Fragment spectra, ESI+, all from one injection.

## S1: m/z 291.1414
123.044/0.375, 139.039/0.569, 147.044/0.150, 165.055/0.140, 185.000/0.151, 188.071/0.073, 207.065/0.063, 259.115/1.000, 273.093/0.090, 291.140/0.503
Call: Precursor loses CH4O to 259.115. Fragments with one fitting formula: 123.044 C7H7O2+. Formula candidates: C11H24NaO7+ (69% of fragment height). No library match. RT 51 s.

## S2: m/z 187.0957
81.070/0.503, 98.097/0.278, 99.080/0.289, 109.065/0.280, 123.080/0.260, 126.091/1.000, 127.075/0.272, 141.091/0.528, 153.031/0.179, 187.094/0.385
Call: C9H15O4+; most likely C9H14O4 as [M+H]+. No structure assigned. RT 41 s.
Assigned peaks: m/z 81.070 C6H9+ loss of C3H6O4 | m/z 99.080 C6H11O+ loss of C3H4O3 | m/z 109.065 C7H9O+ loss of C2H6O3 | m/z 123.080 C8H11O+ loss of CH2O2 + H2O | m/z 127.075 C7H11O2+ loss of C2H4O2 | m/z 141.091 C8H13O2+ loss of CH2O2 | m/z 187.094 C9H15O4+ precursor

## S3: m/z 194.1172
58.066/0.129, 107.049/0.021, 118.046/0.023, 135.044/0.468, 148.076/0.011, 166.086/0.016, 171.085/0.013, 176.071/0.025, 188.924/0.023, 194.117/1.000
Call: C11H16NO2+; most likely C11H16NO2 as [M]+. No structure assigned. RT 45 s.
Ranked candidates for C11H16NO2 [M]+: (4-carboxyphenyl)methyl-trimethylazanium, C[N+](C)(C)Cc1ccc(C(=O)O)cc1: 0.51 | (3-carboxyphenyl)methyl-trimethylazanium, C[N+](C)(C)Cc1cccc(C(=O)O)c1: 0.06 | other: 0.43
Assigned peaks: m/z 58.066 C3H8N+ loss of C8H8O2 | m/z 107.049 C7H7O+ loss of C4H9NO | m/z 135.044 C8H7O2+ loss of C3H9N | m/z 194.117 C11H16NO2+ precursor

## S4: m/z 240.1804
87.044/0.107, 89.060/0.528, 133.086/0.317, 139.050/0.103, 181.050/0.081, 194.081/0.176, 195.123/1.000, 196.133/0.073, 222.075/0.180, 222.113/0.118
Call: C10H26NO5+; most likely C10H22O5 as [M+NH4]+. No structure assigned. Class: Organooxygen compounds. This scan alone may not settle the call. RT 28 s.
Ranked candidates for C10H22O5 [M+NH4]+: 3,6,9,12-Tetraoxatetradecan-1-ol, CCOCCOCCOCCOCCO: 0.39 | other: 0.61
Assigned peaks: m/z 87.044 C4H7O2+ loss of C6H19NO3 | m/z 89.060 C4H9O2+ loss of C6H17NO3 | m/z 195.123 C8H19O5+ loss of C2H7N

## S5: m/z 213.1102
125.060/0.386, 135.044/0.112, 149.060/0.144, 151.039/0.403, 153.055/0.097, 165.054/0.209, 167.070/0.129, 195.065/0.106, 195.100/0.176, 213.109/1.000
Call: Tentative composition C9H18NaO4+. The call may need more than this one scan. RT 57 s.

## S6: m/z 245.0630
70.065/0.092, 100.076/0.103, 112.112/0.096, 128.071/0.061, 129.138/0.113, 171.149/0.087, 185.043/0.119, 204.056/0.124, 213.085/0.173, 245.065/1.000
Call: Precursor loses C2H4O2 to 185.043. Fragments with one fitting formula: 70.065 C4H8N+. Commonly read as 70.065 (proline immonium), though other structures fit. No formula scored well. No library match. RT 19 s.

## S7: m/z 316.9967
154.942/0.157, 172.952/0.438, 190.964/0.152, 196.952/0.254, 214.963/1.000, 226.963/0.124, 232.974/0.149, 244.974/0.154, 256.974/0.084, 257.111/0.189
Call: Reads as inorganic or metal-containing ion. RT 22 s.

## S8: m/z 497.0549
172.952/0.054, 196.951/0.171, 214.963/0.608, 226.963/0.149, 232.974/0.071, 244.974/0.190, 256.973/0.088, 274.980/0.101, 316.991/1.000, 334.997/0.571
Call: Reads as inorganic or metal-containing ion. RT 22 s.

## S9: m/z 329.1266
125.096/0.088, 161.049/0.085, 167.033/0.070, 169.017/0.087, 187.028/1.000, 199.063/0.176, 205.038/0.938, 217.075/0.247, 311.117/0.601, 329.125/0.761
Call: Precursor loses H2O to 311.117. Fragments with one fitting formula: 125.096 C8H13O+. No formula scored well. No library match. RT 44 s.

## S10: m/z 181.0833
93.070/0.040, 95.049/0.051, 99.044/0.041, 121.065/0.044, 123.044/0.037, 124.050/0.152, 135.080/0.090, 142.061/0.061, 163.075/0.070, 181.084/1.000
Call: Fragments with one fitting formula: 142.061 C5H8N3O2+, 124.050 C5H6N3O+, 123.044 C7H7O2+, 99.044 C5H7O2+. No formula scored well. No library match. RT 54 s.

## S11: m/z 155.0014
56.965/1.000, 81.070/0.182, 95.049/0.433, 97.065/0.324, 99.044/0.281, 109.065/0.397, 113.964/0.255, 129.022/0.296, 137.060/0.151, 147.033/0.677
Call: Probably not a sample metabolite as such: calcium adduct ion, CaC5H7O3+. RT 29 s.

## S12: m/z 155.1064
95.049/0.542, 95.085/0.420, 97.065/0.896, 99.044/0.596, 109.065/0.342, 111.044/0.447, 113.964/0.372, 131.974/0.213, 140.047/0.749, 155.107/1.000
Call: C9H15O2+; most likely C9H14O2 as [M+H]+. No structure assigned. RT 45 s.
Assigned peaks: m/z 95.049 C6H7O+ loss of C3H8O | m/z 95.085 C7H11+ loss of C2H4O2 | m/z 97.065 C6H9O+ loss of C3H6O | m/z 99.044 C5H7O2+ loss of C4H8 | m/z 109.065 C7H9O+ loss of C2H6O | m/z 111.044 C6H7O2+ loss of C3H8 | m/z 155.107 C9H15O2+ precursor

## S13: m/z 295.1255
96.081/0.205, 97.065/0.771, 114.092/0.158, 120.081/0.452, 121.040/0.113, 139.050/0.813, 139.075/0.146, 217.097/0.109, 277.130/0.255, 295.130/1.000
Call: Fragments with one fitting formula: 139.050 C6H7N2O2+, 120.081 C8H10N+, 114.092 C6H12NO+, 97.065 C6H9O+, 96.081 C6H10N+. Commonly read as 120.081 (phenylalanine immonium), though other structures fit. No formula scored well. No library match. RT 33 s.

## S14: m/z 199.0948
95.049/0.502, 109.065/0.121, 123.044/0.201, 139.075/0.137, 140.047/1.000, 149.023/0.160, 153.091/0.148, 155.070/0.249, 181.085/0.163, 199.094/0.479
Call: Tentative composition C8H16NaO4+. This ion alone may not settle the call. RT 40 s.

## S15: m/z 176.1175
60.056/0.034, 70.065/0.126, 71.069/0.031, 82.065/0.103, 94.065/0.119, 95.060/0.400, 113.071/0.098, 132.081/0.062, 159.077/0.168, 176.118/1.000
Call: C10H14N3+; most likely C10H13N3 as [M+H]+. No structure assigned. RT 28 s.
Assigned peaks: m/z 70.065 C4H8N+ loss of C6H6N2 | m/z 82.065 C5H8N+ loss of C5H6N2 | m/z 94.065 C6H8N+ loss of C4H6N2 | m/z 95.060 C5H7N2+ loss of C5H7N | m/z 132.081 C9H10N+ loss of CH4N2 | m/z 176.118 C10H14N3+ precursor

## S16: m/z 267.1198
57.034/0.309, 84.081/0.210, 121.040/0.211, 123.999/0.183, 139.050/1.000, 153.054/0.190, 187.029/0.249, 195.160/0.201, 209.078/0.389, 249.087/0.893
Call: Fragments with one fitting formula: 57.034 C3H5O+. No formula scored well. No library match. RT 41 s.

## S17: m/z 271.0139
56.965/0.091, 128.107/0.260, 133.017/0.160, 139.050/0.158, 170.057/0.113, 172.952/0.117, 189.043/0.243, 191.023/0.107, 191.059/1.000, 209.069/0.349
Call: Fragments with one fitting formula: 139.050 C6H7N2O2+. No formula scored well. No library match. RT 34 s.

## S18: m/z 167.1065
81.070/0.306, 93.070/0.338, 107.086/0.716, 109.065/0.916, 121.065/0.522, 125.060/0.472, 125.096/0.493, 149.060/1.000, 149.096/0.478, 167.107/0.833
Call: C10H15O2+; most likely C10H14O2 as [M+H]+. No structure assigned. RT 53 s.
Assigned peaks: m/z 81.070 C6H9+ loss of C4H6O2 | m/z 93.070 C7H9+ loss of C3H6O2 | m/z 107.086 C8H11+ loss of C2H4O2 | m/z 109.065 C7H9O+ loss of C3H6O | m/z 121.065 C8H9O+ loss of C2H6O | m/z 125.060 C7H9O2+ loss of C3H6 | m/z 125.096 C8H13O+ loss of C2H2O | m/z 149.096 C10H13O+ loss of H2O | m/z 167.107 C10H15O2+ precursor

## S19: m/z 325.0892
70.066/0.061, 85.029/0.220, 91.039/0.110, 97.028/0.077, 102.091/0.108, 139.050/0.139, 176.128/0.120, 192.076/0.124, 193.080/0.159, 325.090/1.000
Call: Fragments with one fitting formula: 139.050 C6H7N2O2+, 102.091 C5H12NO+, 97.028 C5H5O2+, 91.039 C3H7O3+, 85.029 C4H5O2+, 70.066 C4H8N+. Commonly read as 70.066 (proline immonium), though other structures fit. No formula scored well. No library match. RT 26 s.

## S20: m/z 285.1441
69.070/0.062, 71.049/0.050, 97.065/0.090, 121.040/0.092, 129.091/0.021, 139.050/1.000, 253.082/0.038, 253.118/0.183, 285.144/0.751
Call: [M+H]+ of C13H20N2O5, probably Palythene, CC=CNC1=C(OC)C(=NCC(=O)O)CC(O)(CO)C1. Class: Carboxylic acids and derivatives. This scan alone may not settle the call. RT 25 s.
Ranked candidates for C13H20N2O5 [M+H]+: Palythene, CC=CNC1=C(OC)C(=NCC(=O)O)CC(O)(CO)C1: 0.86 | other: 0.14
Assigned peaks: m/z 69.070 C5H9+ | m/z 71.049 C4H7O+ | m/z 97.065 C6H9O+ loss of C7H12N2O4 | m/z 121.040 C6H5N2O+ loss of C7H16O4 | m/z 139.050 C6H7N2O2+ loss of C7H14O3 | m/z 253.118 C12H17N2O4+ loss of CH4O | m/z 285.144 C13H21N2O5+ precursor

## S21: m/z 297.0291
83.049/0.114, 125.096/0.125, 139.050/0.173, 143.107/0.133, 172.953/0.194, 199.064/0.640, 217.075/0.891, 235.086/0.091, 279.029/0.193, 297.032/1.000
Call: Fragments with one fitting formula: 139.050 C6H7N2O2+, 83.049 C5H7O+. No formula scored well. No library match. RT 45 s.

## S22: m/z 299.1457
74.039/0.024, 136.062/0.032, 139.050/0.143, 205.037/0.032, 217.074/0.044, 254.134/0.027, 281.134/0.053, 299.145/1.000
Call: Tentative composition C13H24NaO6+. This scan alone may not settle the call. RT 49 s.

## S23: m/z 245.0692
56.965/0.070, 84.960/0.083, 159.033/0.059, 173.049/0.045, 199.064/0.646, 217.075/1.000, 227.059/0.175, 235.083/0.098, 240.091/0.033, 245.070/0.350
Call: Reads as metal adduct ion. RT 42 s.

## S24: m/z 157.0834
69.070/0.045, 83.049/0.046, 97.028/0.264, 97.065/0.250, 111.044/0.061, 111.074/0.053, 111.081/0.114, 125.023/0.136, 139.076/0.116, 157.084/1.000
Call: Fragments with one fitting formula: 111.044 C6H7O2+, 97.028 C5H5O2+, 83.049 C5H7O+. No formula scored well. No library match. RT 30 s.

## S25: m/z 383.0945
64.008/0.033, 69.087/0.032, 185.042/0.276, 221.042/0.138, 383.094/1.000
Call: C15H20NaO10+; most likely C15H20O10 as [M+Na]+. No structure assigned. RT 54 s.
Ranked candidates for C15H20O10 [M+Na]+: Benzoic acid + 1O, 2MeO, O-Hex, COc1cc(C(=O)OC2OC(CO)C(O)C(O)C2O)cc(OC)c1O: 0.28 | COc1cc(C(=O)OC2OC(CO)C(O)C(O)C2O)cc(O)c1OC: 0.08 | Glucosyringic acid, COc1cc(C(=O)O)cc(OC)c1OC1OC(CO)C(O)C(O)C1O: 0.08 | other: 0.56
Assigned peaks: m/z 185.042 C6H10NaO5+ loss of C9H10O5 | m/z 221.042 C9H10NaO5+ loss of C6H10O5 | m/z 383.094 C15H20NaO10+ precursor

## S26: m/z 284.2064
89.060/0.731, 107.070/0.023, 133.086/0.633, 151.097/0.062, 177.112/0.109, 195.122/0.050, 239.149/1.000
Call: [M+NH4]+ of C12H26O6; best candidate, uncertain: 3,6,9,12,15-Pentaoxaheptadecan-1-ol, CCOCCOCCOCCOCCOCCO. Class: Organooxygen compounds. RT 39 s.
Ranked candidates for C12H26O6 [M+NH4]+: 3,6,9,12,15-Pentaoxaheptadecan-1-ol, CCOCCOCCOCCOCCOCCO: 0.55 | other: 0.45
Assigned peaks: m/z 89.060 C4H9O2+ loss of C8H21NO4 | m/z 133.086 C6H13O3+ loss of C6H17NO3 | m/z 151.097 C6H15O4+ loss of C6H15NO2 | m/z 195.122 C8H19O5+ loss of C4H11NO | m/z 239.149 C10H23O6+ loss of C2H7N

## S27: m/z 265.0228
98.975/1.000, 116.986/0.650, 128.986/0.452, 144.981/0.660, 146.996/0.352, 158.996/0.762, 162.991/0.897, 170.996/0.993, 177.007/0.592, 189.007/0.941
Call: Probably not a sample metabolite as such: calcium adduct ion, CaC7H13O8+. RT 19 s.

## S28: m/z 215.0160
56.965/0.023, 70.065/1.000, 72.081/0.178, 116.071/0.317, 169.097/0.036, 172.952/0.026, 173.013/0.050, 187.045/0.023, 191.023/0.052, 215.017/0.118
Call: No formula scored well. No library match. RT 23 s.

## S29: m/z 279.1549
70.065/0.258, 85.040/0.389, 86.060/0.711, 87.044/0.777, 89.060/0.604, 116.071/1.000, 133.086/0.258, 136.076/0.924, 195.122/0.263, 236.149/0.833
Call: Tentative composition C11H23N2O6+. Class: Carboxylic acids and derivatives. RT 33 s.
Assigned peaks: m/z 70.065 C4H8N+ | m/z 85.040 C3H5N2O+ loss of C8H18O5 | m/z 86.060 C4H8NO+ loss of C7H15NO5 | m/z 87.044 C4H7O2+ loss of C7H16N2O4 | m/z 89.060 C4H9O2+ loss of C7H14N2O4 | m/z 116.071 C5H10NO2+ loss of C6H13NO4 | m/z 133.086 C6H13O3+ loss of C5H10N2O3 | m/z 136.076 C8H10NO+ loss of C3H13NO5 | m/z 195.122 C8H19O5+ loss of C3H4N2O | m/z 236.149 C10H22NO5+ loss of HNCO

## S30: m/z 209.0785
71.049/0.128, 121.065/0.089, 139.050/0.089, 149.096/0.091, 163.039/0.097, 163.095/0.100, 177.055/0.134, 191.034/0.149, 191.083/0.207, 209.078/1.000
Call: Tentative composition C9H14NaO4+. This scan alone may not settle the call. RT 36 s.

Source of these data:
Sample origin: Homo sapiens
Acquired on: Q Exactive
Method: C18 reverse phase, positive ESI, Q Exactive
Time: day 1
Extract: ethanol-water (1:1)
Clinical group: Staphylococcus aureus device infection
Treatment: bacteriophage therapy with antibiotics
Material: skin swab
Study: Bacteriophage
Repository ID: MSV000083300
